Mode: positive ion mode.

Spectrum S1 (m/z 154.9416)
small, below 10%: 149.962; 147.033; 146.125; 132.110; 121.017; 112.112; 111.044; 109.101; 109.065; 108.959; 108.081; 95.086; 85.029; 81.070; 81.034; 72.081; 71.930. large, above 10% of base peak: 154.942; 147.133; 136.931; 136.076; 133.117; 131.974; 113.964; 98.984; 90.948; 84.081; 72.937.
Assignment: Precursor loses H2O to 136.931. Retention time: 5.0 min.

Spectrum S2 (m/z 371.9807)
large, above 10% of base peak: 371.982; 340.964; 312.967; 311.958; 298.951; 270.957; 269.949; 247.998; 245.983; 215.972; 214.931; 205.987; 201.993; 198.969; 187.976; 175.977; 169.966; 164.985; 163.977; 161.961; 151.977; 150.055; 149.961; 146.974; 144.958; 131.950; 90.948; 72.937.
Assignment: Reads as inorganic or metal-containing ion. Confidence 0.80. Retention time: 5.1 min.

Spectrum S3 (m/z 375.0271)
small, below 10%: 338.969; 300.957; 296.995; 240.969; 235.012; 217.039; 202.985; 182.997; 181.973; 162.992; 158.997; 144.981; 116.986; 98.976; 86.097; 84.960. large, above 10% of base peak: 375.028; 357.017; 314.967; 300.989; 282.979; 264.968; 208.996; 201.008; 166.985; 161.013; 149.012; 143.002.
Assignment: Reads as metal adduct ion. Confidence 0.81. Retention time: 5.1 min.

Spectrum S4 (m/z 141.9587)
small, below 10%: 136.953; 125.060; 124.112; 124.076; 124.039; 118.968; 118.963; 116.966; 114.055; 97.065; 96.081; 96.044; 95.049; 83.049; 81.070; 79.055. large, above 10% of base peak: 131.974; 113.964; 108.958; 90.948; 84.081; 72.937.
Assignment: Reads as inorganic or metal-containing ion. Confidence 0.80. Retention time: 5.1 min.

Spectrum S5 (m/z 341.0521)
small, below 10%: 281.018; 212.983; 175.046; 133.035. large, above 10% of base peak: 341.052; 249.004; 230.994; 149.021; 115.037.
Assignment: Main product ions: 249.004 C6H10NaO7S+, 115.037 C3H8NaO3+. Likely O=S(=O)(O)CC1OC(OCC(O)CO)C(O)C(O)C1O or a close isomer (C9H18O10S, [M+Na]+). Class: Glycerolipids. Confidence 0.71. Retention time: 5.1 min.
Ranked candidates for C9H18O10S [M+Na]+: O=S(=O)(O)CC1OC(OCC(O)CO)C(O)C(O)C1O, p=0.71; O=S(=O)(O)CC1OC(OC(CO)CO)C(O)C(O)C1O, p=0.13; something else, p=0.16

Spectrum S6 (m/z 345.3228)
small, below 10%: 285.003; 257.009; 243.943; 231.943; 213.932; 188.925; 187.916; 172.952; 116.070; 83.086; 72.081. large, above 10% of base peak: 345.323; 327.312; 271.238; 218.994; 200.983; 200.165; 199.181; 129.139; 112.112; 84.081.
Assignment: Precursor loses H2O to 327.312. Ion C18H41N4O2+, likely [M+H]+ of C18H40N4O2; structure open. This scan alone may not settle the call. Confidence 0.91. Retention time: 5.1 min.
Ranked candidates for C18H40N4O2 [M+H]+: CCCCCC(O)CC(=O)NCCCNCCCCNCCCN (in silico), p=0.18; something else, p=0.82

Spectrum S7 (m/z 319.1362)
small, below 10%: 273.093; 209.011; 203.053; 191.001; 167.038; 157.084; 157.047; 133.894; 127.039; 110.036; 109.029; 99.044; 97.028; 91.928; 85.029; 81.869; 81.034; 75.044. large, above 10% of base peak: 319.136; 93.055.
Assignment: Ion C12H24NaO8+, likely [M+Na]+ of C12H24O8; structure open. This scan alone may not settle the call. Confidence 0.85. Retention time: 5.1 min.

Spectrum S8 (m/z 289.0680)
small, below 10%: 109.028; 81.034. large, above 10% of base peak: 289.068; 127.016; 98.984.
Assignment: Precursor loses C6H10O5 to 127.016. Ion C8H18O9P+, likely [M+H]+ of C8H17O9P; structure open. Confidence 0.77. Retention time: 5.1 min.
Ranked candidates for C8H17O9P [M+H]+: ethyl (2,3,4,5,6-pentahydroxycyclohexyl) hydrogen phosphate, CCOP(=O)(O)OC1C(O)C(O)C(O)C(O)C1O, p=0.46; something else, p=0.54

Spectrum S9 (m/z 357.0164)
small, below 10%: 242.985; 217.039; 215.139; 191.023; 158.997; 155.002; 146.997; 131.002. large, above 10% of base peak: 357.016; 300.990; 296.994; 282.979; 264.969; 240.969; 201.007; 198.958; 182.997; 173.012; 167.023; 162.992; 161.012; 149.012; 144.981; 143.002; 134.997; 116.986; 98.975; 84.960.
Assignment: Precursor loses C2H4O2 to 296.994. Formula candidates: C8H13N4O8S2+, score 0.10. Retention time: 5.1 min.

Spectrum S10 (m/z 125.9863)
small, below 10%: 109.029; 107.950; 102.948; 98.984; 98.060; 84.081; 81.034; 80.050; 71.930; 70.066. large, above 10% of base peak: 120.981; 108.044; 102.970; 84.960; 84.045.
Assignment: Probably not a sample metabolite as such: calcium adduct ion, CaC3H4NO2+. Confidence 0.65. Retention time: 5.1 min.

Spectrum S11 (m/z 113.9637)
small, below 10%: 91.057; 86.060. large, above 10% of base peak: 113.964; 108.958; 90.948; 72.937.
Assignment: Probably not a sample metabolite as such: iron adduct ion, FeC2H4NO+. Confidence 0.97. Retention time: 5.2 min.

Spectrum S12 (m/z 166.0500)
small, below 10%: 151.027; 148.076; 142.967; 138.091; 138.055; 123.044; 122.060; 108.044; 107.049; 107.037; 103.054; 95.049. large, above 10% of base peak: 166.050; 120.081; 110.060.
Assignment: Precursor loses CO to 138.055, HNCO to 123.044, CO2 to 122.060. Main product ions: 110.060 C6H8NO+, 95.049 C6H7O+. Ion C8H8NO3+, likely [M+H]+ of C8H7NO3; structure open. Confidence 0.88. Retention time: 5.2 min.
Ranked candidates for C8H7NO3 [M+H]+: Coixol, COc1ccc2nc(O)oc2c1, p=0.46; 5-methoxy-3H-1,3-benzoxazol-2-one, COc1ccc2oc(=O)[nH]c2c1, p=0.11; something else, p=0.43

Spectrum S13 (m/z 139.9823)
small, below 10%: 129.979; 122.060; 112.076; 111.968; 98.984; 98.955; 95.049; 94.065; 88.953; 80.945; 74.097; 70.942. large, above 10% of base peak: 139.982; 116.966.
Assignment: Reads as inorganic or metal-containing ion. This scan alone may not settle the call. Confidence 0.78. Retention time: 5.2 min.

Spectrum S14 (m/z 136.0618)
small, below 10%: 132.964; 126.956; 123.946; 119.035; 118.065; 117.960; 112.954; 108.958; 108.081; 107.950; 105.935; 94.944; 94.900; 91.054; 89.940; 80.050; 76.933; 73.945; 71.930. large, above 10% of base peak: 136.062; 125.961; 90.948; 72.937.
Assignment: Precursor loses NH3 to 119.035. Tentative composition C5H6N5+. Retention time: 5.2 min.

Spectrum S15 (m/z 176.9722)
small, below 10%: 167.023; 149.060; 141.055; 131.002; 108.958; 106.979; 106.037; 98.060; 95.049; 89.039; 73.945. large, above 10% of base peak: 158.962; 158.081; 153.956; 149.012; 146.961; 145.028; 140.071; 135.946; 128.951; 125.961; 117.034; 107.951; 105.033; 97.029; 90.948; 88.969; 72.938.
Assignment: Probably not a sample metabolite as such: iron adduct ion, FeC4H6N2ONa+. Confidence 0.93. Retention time: 5.3 min.

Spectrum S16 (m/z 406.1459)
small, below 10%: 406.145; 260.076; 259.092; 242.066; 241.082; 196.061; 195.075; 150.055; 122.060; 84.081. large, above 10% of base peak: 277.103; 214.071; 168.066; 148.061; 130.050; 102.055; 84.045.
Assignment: Precursor loses C5H7NO3 to 277.103. Main product ions: 277.103 C10H17N2O7+, 168.066 C8H10NO3+, 148.061 C5H10NO4+, 130.050 C5H8NO3+, 102.055 C4H8NO2+, 84.045 C4H6NO+. [M+H]+ of C15H23N3O10; best candidate, uncertain: H-gamma-Glu-gamma-Glu-Glu-OH, NC(CCC(=O)NC(CCC(=O)NC(CCC(=O)O)C(=O)O)C(=O)O)C(=O)O. Class: Carboxylic acids and derivatives. Confidence 0.56. Retention time: 5.3 min.
Ranked candidates for C15H23N3O10 [M+H]+: H-gamma-Glu-gamma-Glu-Glu-OH, NC(CCC(=O)NC(CCC(=O)NC(CCC(=O)O)C(=O)O)C(=O)O)C(=O)O, p=0.56; H-Glu-Glu-Glu-OH, NC(CCC(=O)O)C(=O)NC(CCC(=O)O)C(=O)NC(CCC(=O)O)C(=O)O, p=0.06; NC(CCC(=O)NC(CCC(=O)O)C(=O)NC(CCC(=O)O)C(=O)O)C(=O)O, p=0.05; NC(CCC(=O)O)C(=O)NC(CCC(=O)NC(CCC(=O)O)C(=O)O)C(=O)O, p=0.03; something else, p=0.30

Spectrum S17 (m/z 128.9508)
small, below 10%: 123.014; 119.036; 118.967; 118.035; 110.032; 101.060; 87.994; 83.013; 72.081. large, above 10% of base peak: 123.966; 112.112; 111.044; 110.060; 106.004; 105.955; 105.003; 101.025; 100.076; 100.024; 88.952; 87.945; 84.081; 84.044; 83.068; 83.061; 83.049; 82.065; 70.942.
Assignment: Not annotated. Retention time: 5.3 min.

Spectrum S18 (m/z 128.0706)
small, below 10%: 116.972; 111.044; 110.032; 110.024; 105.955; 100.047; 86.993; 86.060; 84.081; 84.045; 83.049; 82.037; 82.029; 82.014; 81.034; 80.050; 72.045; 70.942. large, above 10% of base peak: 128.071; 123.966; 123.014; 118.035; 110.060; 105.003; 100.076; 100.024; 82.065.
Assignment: Precursor loses H2O to 110.060, CO to 100.076, CH2O2 to 82.065. Peaks explained: 110.060 C6H8NO+, 100.076 C5H10NO+, 82.065 C5H8N+, 80.050 C5H6N+. The ion is C6H10NO2+. Retention time: 5.3 min.

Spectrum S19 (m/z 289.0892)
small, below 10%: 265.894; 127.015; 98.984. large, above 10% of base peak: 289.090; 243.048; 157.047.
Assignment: Precursor loses C2H6O to 243.048, C5H8O4 to 157.047. Main product ions: 243.048 C8H12NaO7+, 157.047 C5H10NaO4+. Ion C10H18NaO8+, likely [M+Na]+ of C10H18O8; structure open. Class: Organooxygen compounds. Confidence 0.78. Retention time: 5.4 min.

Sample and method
Sample origin: Solanum lycopersicum
Acquired on: Q Exactive
Preparation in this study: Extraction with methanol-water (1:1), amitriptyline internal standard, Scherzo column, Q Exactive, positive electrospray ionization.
Material: Seedling
Method: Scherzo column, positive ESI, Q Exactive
Extract: methanol-water (1:1)
Time: 1 days post planting
Project: Tomato Endophyte Positive Mode
Repository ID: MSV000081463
